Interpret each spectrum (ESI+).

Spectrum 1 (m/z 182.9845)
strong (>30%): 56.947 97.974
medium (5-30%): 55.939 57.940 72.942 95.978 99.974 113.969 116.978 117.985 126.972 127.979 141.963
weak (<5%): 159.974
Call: Likely inorganic or metal-containing ion. This scan alone may not settle the call. It comes off at 15 s.

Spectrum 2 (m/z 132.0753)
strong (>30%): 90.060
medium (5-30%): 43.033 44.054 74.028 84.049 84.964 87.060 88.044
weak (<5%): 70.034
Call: Ion formula probably C4H10N3O2+. Another ion of the same compound would help confirm this. Much of the strong signal is not assigned to this ion. It comes off at 29 s.

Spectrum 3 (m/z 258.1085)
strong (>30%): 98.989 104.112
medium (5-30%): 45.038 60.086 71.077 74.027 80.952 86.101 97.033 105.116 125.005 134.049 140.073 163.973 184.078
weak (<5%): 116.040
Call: Ion formula C8H21NO6P+; adduct and structure open. Much of the strong signal is not assigned to this ion. It comes off at 41 s.

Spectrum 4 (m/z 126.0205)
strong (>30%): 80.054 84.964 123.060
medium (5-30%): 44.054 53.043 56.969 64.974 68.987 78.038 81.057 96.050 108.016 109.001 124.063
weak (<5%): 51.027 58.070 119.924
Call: Ion formula probably C2H8NO3S+. This scan alone may not settle the call. Much of the strong signal is not assigned to this ion. It comes off at 44 s.

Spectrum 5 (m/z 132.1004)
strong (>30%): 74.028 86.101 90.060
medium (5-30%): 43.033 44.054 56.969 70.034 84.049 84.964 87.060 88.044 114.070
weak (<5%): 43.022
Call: Ion formula probably C6H14NO2+. This scan alone may not settle the call. Much of the strong signal is not assigned to this ion. It comes off at 49 s.

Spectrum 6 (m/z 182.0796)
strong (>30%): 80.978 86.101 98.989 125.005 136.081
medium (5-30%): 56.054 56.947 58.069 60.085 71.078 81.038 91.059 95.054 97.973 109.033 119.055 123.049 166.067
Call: Ion formula C9H12NO3+; adduct and structure open. This scan alone may not settle the call. Much of the strong signal is not assigned to this ion. It comes off at 52 s.

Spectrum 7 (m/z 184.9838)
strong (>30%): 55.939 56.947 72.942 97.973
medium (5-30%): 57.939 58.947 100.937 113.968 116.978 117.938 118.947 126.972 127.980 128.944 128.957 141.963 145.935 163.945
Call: Likely inorganic or metal-containing ion. It comes off at 128 s.

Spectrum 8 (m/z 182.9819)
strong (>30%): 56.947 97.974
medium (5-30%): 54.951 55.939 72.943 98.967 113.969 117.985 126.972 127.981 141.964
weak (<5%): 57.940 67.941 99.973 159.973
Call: Likely inorganic or metal-containing ion. It comes off at 149 s.

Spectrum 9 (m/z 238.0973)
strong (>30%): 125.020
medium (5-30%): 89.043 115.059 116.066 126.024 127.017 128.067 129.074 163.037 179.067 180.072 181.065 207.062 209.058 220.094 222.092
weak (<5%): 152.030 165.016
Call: Ion formula probably C13H17ClNO+. This scan alone may not settle the call. Much of the strong signal is not assigned to this ion. It comes off at 246 s.

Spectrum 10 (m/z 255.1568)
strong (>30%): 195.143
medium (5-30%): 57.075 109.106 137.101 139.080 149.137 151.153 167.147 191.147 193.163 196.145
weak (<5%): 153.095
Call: Ion formula C14H23O4+; adduct and structure open. This scan alone may not settle the call. Much of the strong signal is not assigned to this ion. It comes off at 397 s.

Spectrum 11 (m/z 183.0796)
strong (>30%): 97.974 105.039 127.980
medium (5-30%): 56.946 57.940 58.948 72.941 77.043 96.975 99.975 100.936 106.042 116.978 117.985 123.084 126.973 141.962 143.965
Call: Ion formula probably C13H11O+. This scan alone may not settle the call. Much of the strong signal is not assigned to this ion. It comes off at 432 s.

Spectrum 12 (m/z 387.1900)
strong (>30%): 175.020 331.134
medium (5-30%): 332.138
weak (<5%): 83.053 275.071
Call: Ion formula probably C21H27N2O5+. This scan alone may not settle the call. Much of the strong signal is not assigned to this ion. It comes off at 446 s.

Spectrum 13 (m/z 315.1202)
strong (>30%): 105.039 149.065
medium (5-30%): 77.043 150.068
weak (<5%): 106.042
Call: Ion formula C18H19O5+; adduct and structure open. This scan alone may not settle the call. Much of the strong signal is not assigned to this ion. It comes off at 458 s.

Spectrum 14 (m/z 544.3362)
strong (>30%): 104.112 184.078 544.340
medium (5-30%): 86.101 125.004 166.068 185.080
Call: Ion formula C28H51NO7P+; adduct and structure open. This scan alone may not settle the call. Much of the strong signal is not assigned to this ion. It comes off at 501 s.

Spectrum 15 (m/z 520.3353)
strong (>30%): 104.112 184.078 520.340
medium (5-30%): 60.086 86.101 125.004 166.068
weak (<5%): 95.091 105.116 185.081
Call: Ion formula C26H51NO7P+; adduct and structure open. This scan alone may not settle the call. Much of the strong signal is not assigned to this ion. It comes off at 503 s.

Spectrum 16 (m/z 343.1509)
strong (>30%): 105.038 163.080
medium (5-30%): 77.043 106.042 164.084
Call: Ion formula C20H23O5+; adduct and structure open. This scan alone may not settle the call. Much of the strong signal is not assigned to this ion. It comes off at 509 s.

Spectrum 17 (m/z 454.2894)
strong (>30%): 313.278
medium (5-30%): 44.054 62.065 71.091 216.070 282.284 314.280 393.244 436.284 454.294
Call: Ion formula C21H45NO7P+; adduct and structure open. This scan alone may not settle the call. Much of the strong signal is not assigned to this ion. It comes off at 517 s.

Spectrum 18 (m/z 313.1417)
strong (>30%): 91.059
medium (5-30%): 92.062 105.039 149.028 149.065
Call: Ion C19H21O4+, likely [M+H]+ of C19H20O4; structure open. Much of the strong signal is not assigned to this ion. It comes off at 518 s.

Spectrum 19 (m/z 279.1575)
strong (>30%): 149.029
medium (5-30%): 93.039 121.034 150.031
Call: Ion formula probably C16H23O4+. This scan alone may not settle the call. Much of the strong signal is not assigned to this ion. It comes off at 525 s.

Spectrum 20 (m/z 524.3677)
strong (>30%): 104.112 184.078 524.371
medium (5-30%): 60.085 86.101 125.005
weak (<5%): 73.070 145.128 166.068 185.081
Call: Ion formula C26H55NO7P+; adduct and structure open. This scan alone may not settle the call. Much of the strong signal is not assigned to this ion. It comes off at 568 s.

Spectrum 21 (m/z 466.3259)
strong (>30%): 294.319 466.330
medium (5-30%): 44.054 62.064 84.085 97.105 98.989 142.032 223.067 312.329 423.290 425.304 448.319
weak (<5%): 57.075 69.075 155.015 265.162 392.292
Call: Ion formula C23H49NO6P+; adduct and structure open. This scan alone may not settle the call. It comes off at 579 s.

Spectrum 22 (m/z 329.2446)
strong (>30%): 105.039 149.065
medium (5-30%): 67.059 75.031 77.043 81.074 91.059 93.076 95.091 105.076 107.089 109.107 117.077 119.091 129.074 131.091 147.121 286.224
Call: Ion formula probably C22H33O2+. This scan alone may not settle the call. Much of the strong signal is not assigned to this ion. It comes off at 591 s.

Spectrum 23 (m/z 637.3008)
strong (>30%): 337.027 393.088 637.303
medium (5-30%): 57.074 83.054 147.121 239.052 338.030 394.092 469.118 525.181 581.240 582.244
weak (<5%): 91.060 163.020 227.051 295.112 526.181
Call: Ion formula probably C33H51O8P2+. Another ion of the same compound would help confirm this. It comes off at 604 s.

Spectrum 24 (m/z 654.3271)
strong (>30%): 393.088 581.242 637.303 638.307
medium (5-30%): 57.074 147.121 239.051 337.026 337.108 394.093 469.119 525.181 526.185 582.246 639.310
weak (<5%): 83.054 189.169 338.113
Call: Ion formula probably C33H54NO8P2+. This scan alone may not settle the call. It comes off at 605 s.
Peak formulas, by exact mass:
- 637.303 = C33H51O8P2+ loss of NH3
- 581.242 = C29H43O8P2+ loss of C4H11N
- 525.181 = C25H35O8P2+ loss of C8H19N
- 393.088 = C18H21NO5P2+•
- 337.026 = C18H10O5P+

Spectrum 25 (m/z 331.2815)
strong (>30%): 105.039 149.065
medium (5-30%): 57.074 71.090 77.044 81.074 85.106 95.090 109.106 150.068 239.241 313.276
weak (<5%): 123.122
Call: Ion formula C19H39O4+; adduct and structure open. This scan alone may not settle the call. Much of the strong signal is not assigned to this ion. It comes off at 607 s.

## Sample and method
Organism: Mus musculus
Instrument: impact II
This injection: method: reversed-phase C18, positive mode, Impact II QTOF
Project: Analysis of dietary 13C6 isotope tracing through untargeted metabolomics - Reversephasepositive part
